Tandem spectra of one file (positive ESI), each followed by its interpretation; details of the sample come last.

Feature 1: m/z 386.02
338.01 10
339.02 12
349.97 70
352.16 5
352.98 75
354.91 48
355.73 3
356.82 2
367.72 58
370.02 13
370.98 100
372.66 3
Reads as inorganic or metal-containing ion. Retention time: 22.0 min. Collision energy 35.

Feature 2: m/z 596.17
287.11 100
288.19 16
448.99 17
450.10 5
[M]+ of C27H31O15; a weak lead is Cyanidin-3-O-rutinoside, CC1OC(OCC2OC(Oc3cc4c(O)cc(O)cc4[o+]c3-c3ccc(O)c(O)c3)C(O)C(O)C2O)C(O)C(O)C1O or something close to it. What was isolated is the M+1 isotope of that ion. Retention time: 22.3 min. Collision energy 35.

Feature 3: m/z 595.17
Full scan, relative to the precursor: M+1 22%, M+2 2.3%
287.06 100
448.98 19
[M]+ of C27H31O15; a weak lead is Cyanidin-3-O-rutinoside, CC1OC(OCC2OC(Oc3cc4c(O)cc(O)cc4[o+]c3-c3ccc(O)c(O)c3)C(O)C(O)C2O)C(O)C(O)C1O or something close to it. Class: Flavonoids. This scan alone may not settle the call. Retention time: 22.3 min. Collision energy 35.
Possible structures for C27H31O15 [M]+ (probability): Cyanidin-3-O-rutinoside, CC1OC(OCC2OC(Oc3cc4c(O)cc(O)cc4[o+]c3-c3ccc(O)c(O)c3)C(O)C(O)C2O)C(O)C(O)C1O, p=0.28; something else, p=0.72

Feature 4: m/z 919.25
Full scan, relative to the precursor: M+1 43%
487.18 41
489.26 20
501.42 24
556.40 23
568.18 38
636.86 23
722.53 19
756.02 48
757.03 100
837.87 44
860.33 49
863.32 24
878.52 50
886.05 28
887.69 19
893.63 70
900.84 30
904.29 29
Tentative composition C42H47O23+. Retention time: 22.6 min. Collision energy 35.

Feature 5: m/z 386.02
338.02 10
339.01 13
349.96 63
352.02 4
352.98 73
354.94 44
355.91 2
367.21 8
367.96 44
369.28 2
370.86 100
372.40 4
Reads as inorganic or metal-containing ion. Retention time: 23.0 min. Collision energy 35.

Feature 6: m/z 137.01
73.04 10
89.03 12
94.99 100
Tentative composition C4H9OS2+. This scan alone may not settle the call. Retention time: 23.1 min. Collision energy 35.

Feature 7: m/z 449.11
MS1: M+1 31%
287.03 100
Tentative composition C21H21O11+. This scan alone may not settle the call. Retention time: 23.5 min. Collision energy 35.

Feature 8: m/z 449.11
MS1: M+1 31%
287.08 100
Tentative composition C21H21O11+. This scan alone may not settle the call. Retention time: 23.5 min. Collision energy 35.

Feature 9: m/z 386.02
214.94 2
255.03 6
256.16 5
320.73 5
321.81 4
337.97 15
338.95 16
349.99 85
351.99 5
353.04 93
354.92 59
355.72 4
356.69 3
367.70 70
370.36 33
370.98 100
Reads as inorganic or metal-containing ion. Retention time: 23.7 min. Collision energy 35.

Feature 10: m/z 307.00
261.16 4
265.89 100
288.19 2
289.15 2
Reads as inorganic or metal-containing ion. Retention time: 24.4 min. Collision energy 35.

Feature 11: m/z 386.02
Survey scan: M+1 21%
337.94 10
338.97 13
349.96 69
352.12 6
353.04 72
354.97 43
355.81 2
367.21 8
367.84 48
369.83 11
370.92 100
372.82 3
Reads as inorganic or metal-containing ion. Retention time: 24.7 min. Collision energy 35.

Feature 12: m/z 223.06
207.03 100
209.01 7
Reads as siloxane background ion. The spectrum may be mixed. Retention time: 26.3 min. Collision energy 35.

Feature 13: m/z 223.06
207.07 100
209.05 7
Reads as siloxane background ion. This scan alone may not settle the call. Retention time: 26.3 min. Collision energy 35.

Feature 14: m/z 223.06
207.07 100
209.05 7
Reads as siloxane background ion. This scan alone may not settle the call. Retention time: 26.3 min. Collision energy 35.

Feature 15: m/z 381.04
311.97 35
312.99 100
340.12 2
Reads as inorganic or metal-containing ion. This scan alone may not settle the call. Retention time: 26.4 min. Collision energy 35.

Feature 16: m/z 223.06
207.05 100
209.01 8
Reads as siloxane background ion. This scan alone may not settle the call. Retention time: 26.4 min. Collision energy 35.

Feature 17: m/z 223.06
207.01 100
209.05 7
Reads as siloxane background ion. This scan alone may not settle the call. Retention time: 26.5 min. Collision energy 35.

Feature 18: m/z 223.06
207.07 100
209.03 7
Reads as siloxane background ion. This scan alone may not settle the call. Retention time: 26.7 min. Collision energy 35.

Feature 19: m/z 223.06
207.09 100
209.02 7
Reads as siloxane background ion. This scan alone may not settle the call. Retention time: 26.7 min. Collision energy 35.

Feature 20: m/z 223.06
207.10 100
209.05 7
Reads as siloxane background ion. This scan alone may not settle the call. Retention time: 26.7 min. Collision energy 35.

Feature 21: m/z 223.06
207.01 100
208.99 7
Reads as siloxane background ion. This scan alone may not settle the call. Retention time: 26.8 min. Collision energy 35.

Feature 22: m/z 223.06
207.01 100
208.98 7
Reads as siloxane background ion. This scan alone may not settle the call. Retention time: 26.8 min. Collision energy 35.

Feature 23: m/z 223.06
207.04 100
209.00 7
Reads as siloxane background ion. This scan alone may not settle the call. The spectrum may be mixed. Retention time: 26.8 min. Collision energy 35.

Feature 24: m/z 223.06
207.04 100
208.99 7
Reads as siloxane background ion. This scan alone may not settle the call. Retention time: 26.9 min. Collision energy 35.

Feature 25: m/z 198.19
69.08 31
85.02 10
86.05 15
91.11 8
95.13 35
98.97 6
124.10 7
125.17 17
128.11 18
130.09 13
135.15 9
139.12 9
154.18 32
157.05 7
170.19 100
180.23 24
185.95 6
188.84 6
Tentative composition C12H24NO+. Retention time: 26.9 min. Collision energy 35.

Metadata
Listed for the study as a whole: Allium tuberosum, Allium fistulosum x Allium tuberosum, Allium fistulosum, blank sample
Mass spectrometer: LTQ-FT (Thermo Fisher Scientific)
Run details: tissue: leaf; cultivar: Nakamidori; organism: Allium fistulosum x Allium tuberosum
Dataset: Comaparaive metabolite analysis of three Allium species
Accession: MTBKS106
